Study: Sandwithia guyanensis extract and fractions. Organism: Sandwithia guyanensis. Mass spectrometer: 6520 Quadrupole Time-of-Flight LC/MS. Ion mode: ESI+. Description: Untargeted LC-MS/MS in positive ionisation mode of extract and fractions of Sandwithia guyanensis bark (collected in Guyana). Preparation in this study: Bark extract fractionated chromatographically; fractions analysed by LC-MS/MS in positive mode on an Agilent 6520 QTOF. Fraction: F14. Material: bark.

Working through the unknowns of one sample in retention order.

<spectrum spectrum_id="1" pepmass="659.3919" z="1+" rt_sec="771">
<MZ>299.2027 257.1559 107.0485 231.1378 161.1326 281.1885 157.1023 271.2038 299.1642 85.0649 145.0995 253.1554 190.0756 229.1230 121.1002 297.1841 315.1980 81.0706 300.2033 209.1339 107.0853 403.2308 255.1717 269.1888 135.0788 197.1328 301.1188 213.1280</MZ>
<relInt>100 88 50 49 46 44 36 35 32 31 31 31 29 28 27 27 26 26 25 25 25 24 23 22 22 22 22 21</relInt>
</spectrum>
Small ions: 161.1326 C12H17+, 107.0853 C8H11+, 85.0649 C5H9O+, 81.0706 C6H9+. Formula: undetermined. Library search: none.

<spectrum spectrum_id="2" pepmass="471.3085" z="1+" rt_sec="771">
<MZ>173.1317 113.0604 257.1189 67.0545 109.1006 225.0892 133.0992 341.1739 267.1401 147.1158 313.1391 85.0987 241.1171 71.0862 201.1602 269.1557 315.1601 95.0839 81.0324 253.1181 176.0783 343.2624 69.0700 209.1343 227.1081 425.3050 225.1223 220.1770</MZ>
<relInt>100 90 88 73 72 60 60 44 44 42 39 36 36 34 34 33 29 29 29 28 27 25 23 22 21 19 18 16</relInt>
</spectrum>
Composition C29H43O5+; not identified further.

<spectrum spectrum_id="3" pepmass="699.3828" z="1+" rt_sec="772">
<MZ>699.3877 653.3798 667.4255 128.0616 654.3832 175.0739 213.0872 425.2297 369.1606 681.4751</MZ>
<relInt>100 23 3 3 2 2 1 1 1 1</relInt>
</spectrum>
Losses from the precursor: CH2O2 to 653.3798. Formula: undetermined. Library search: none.

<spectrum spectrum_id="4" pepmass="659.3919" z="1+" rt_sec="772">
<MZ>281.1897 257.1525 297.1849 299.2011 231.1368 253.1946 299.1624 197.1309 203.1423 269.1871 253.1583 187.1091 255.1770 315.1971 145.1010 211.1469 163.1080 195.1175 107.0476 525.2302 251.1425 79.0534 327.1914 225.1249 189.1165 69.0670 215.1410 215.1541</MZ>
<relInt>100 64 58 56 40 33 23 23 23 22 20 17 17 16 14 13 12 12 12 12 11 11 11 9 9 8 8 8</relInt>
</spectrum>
Small ions: 163.1080 C6H15N2O3+, 145.1010 C11H13+. Formula: undetermined. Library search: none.

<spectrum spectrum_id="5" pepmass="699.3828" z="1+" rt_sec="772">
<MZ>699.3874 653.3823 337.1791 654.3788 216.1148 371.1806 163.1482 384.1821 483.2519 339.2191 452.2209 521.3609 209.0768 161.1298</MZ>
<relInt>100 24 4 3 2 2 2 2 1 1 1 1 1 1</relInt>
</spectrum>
Losses from the precursor: CH2O2 to 653.3823. Small ions: 163.1482 C12H19+. Formula: undetermined. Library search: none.

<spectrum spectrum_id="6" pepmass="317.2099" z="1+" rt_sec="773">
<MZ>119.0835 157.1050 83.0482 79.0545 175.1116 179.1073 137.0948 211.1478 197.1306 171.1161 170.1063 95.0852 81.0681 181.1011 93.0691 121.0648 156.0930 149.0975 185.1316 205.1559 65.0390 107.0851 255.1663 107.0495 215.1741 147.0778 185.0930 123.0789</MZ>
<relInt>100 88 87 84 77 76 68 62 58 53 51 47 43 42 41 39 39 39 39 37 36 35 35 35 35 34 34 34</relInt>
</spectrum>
Composition C20H29O3+; not identified further.

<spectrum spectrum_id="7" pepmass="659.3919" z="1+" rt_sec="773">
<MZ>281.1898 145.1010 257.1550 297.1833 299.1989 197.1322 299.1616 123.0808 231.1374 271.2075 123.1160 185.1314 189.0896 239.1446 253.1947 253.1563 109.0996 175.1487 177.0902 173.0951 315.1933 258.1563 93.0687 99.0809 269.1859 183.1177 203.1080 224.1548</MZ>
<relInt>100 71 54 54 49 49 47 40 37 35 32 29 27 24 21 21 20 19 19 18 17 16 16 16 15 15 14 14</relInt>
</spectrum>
Small ions: 145.1010 C11H13+, 123.0808 C8H11O+, 99.0809 C6H11O+. Formula: undetermined. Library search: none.

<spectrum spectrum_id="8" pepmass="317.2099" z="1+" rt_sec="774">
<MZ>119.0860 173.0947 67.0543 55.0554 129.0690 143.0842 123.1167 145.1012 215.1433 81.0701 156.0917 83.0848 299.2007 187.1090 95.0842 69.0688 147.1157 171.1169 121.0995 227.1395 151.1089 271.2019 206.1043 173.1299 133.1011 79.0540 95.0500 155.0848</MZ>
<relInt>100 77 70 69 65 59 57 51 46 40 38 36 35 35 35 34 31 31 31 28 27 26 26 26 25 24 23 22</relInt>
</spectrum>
Composition C20H29O3+; not identified further.

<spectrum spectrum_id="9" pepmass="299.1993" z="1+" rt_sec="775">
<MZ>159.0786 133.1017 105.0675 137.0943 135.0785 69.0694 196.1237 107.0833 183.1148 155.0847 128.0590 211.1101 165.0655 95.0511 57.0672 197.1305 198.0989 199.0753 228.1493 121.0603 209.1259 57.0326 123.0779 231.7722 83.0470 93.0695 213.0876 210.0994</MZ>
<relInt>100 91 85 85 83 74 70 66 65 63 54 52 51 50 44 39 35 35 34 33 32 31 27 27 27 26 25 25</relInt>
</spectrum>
Ion formula probably C20H27O2+. Some main peaks are unassigned, so the spectrum may be mixed.

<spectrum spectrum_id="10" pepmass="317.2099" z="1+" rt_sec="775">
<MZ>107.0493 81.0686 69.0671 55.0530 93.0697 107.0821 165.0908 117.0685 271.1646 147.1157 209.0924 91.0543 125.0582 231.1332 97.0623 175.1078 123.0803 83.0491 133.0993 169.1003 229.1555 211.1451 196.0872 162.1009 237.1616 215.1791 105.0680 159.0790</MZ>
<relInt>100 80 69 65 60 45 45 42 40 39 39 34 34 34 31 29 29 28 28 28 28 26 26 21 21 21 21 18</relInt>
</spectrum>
Composition C20H29O3+; not identified further.

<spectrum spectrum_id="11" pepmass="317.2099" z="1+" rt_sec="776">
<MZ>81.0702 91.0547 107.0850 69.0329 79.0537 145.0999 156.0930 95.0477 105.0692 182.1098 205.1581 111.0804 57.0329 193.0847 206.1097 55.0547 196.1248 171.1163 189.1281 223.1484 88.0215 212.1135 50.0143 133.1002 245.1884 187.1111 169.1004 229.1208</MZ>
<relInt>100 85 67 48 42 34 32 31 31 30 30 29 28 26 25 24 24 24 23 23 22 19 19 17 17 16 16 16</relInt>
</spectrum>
Ion C20H29O3+, likely [M+H]+ of C20H28O3; structure open.
Ranked candidates for C20H28O3 [M+H]+: CC1CC2C3C(=O)C=C4CC(O)CCC4(C)C3CCC2(C)C1=O 0.08; hydroxyretinoate, CC(C=CC1=C(C)C(O)CCC1(C)C)=CC=CC(C)=CC(=O)O 0.05; CC1CC2(C)C(CC1=O)C(=O)CC1C3CCC(=O)C3(C)CCC12 0.04; not listed 0.83
Assigned peaks: 223.1484 C17H19+ (C3H10O3 lost); 205.1581 C14H21O+; 196.1248 C15H16+•; 189.1281 C13H17O+; 187.1111 C13H15O+; 182.1098 C14H14+•; 171.1163 C13H15+; 169.1004 C13H13+; 156.0930 C12H12+•; 111.0804 C7H11O+; 107.0850 C8H11+; 105.0692 C8H9+; 91.0547 C7H7+; 81.0702 C6H9+; 79.0537 C6H7+; 69.0329 C4H5O+; 57.0329 C3H5O+; 55.0547 C4H7+; 50.0143 C4H2+•

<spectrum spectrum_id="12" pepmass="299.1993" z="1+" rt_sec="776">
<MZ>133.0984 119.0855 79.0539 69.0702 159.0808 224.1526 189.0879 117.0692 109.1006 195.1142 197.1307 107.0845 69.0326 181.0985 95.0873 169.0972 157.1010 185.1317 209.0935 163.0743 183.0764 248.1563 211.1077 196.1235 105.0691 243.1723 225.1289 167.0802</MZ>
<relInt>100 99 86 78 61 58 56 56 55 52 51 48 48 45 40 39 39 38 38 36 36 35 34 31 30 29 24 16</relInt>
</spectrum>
Composition C20H27O2+; not identified further.

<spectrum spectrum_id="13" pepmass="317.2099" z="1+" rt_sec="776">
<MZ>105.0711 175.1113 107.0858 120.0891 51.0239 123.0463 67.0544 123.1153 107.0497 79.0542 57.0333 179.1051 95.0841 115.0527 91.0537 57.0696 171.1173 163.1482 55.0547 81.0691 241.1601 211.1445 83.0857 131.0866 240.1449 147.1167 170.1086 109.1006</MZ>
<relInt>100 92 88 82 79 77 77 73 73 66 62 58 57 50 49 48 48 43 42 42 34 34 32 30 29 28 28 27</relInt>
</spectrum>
Composition C20H29O3+; not identified further.
Assigned peaks: 175.1113 C12H15O+; 171.1173 C13H15+; 170.1086 C13H14+•; 163.1482 C12H19+; 147.1167 C11H15+; 131.0866 C10H11+; 109.1006 C8H13+; 107.0858 C8H11+; 107.0497 C7H7O+; 91.0537 C7H7+; 83.0857 C6H11+; 81.0691 C6H9+; 79.0542 C6H7+; 67.0544 C5H7+; 57.0696 C4H9+; 57.0333 C3H5O+; 55.0547 C4H7+; 51.0239 C4H3+

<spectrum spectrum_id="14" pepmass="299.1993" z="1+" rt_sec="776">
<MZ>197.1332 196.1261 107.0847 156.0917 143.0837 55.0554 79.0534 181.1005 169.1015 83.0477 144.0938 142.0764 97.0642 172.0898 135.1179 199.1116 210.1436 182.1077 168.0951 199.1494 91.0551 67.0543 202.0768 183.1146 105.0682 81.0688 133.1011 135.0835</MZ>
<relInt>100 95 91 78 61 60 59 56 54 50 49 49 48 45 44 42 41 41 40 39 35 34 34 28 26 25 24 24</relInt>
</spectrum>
Composition C20H27O2+; not identified further.

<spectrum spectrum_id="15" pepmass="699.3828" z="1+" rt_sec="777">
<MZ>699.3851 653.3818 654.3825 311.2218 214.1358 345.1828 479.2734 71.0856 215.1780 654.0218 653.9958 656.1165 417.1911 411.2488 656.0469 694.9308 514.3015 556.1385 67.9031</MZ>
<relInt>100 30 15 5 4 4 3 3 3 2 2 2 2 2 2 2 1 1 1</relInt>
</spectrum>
Losses from the precursor: CH2O2 to 653.3818. Small ions: 71.0856 C5H11+. Formula: undetermined. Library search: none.

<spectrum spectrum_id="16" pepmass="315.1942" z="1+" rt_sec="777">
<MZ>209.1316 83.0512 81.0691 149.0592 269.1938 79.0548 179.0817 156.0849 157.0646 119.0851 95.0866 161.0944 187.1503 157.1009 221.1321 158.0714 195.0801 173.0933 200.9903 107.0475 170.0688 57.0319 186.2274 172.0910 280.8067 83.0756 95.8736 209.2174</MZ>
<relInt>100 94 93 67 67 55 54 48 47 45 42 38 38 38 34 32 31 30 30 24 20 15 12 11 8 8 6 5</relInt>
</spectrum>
Composition C20H27O3+; not identified further.

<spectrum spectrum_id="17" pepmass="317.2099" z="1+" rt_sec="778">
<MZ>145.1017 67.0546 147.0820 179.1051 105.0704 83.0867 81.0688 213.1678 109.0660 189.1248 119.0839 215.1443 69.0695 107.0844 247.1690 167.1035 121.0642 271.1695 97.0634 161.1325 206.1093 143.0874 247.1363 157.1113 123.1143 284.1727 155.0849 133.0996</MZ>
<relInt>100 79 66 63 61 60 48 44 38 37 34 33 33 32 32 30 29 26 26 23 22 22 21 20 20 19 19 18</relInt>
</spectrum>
Composition C20H29O3+; not identified further.

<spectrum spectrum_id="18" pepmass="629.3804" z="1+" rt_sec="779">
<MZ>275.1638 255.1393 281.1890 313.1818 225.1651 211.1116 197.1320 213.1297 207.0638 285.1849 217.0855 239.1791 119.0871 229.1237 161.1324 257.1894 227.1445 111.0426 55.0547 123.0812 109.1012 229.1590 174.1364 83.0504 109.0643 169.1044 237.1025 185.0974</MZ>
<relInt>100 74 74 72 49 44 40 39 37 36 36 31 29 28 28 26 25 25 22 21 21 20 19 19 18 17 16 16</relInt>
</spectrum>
Small ions: 161.1324 C12H17+, 123.0812 C8H11O+, 109.1012 C8H13+, 55.0547 C4H7+. Formula: undetermined. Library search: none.

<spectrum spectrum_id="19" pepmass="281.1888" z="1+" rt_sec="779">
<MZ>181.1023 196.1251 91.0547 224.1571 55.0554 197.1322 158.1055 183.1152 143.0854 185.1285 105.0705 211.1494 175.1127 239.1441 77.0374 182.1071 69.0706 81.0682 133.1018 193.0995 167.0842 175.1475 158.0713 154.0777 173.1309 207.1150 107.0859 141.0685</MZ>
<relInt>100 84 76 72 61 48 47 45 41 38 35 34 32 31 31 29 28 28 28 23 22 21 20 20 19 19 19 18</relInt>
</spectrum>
Ion formula probably C20H25O+.
